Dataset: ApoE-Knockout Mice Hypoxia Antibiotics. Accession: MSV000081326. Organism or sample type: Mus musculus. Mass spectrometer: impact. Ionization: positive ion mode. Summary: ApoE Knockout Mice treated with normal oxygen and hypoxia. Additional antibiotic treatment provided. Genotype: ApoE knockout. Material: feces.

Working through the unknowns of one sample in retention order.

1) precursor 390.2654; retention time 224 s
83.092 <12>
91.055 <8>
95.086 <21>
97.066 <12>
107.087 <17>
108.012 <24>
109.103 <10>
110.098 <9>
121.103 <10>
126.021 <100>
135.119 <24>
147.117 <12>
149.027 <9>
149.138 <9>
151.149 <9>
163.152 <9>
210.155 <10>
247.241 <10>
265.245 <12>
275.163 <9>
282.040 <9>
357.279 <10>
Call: Tentatively the lipid FA 18:1 amide of taurine (C20H39NO4S, [M+H]+).

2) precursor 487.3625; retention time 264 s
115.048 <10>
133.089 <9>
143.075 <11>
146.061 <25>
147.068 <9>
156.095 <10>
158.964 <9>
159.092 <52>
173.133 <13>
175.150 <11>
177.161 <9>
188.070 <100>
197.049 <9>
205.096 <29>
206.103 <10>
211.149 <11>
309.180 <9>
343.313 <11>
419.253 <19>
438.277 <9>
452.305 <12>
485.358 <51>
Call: By mass alone: 173.133 C13H17+. Formula: undetermined. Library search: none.

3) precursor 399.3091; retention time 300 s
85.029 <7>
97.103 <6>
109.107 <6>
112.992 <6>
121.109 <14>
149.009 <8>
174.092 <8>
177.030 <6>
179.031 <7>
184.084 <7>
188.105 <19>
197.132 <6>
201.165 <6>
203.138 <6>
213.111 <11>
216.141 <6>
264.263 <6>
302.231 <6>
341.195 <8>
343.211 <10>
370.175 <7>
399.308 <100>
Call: By mass alone: 85.029 C4H5O2+. Formula: undetermined. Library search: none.

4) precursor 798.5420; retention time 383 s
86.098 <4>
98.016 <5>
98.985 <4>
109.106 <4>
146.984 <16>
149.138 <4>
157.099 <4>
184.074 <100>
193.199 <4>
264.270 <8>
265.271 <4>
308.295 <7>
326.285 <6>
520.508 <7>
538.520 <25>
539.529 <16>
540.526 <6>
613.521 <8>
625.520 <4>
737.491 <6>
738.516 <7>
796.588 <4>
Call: Tentatively the lipid PI-Cer 34:0;O3 (C40H80NO12P, [M+H]+). This scan alone may not settle the call.

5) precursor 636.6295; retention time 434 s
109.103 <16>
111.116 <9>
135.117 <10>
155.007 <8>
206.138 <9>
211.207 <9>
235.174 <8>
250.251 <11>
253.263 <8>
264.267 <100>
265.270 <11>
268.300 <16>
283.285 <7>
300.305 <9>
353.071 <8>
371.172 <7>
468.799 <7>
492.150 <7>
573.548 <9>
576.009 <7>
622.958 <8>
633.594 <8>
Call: Fragments: 268.300 C18H38N+, 264.267 C18H34N+. Likely the lipid Cer 41:1;O2 (C41H81NO3, [M+H]+).

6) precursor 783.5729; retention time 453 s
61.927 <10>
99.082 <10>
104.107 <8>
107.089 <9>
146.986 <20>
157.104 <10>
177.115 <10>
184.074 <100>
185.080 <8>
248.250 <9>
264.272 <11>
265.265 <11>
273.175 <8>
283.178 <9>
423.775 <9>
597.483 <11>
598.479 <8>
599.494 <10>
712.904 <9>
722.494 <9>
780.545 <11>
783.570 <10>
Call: Ion formula C42H82NNaO8P+; adduct and structure open. The selected precursor is its M+1 isotope peak.
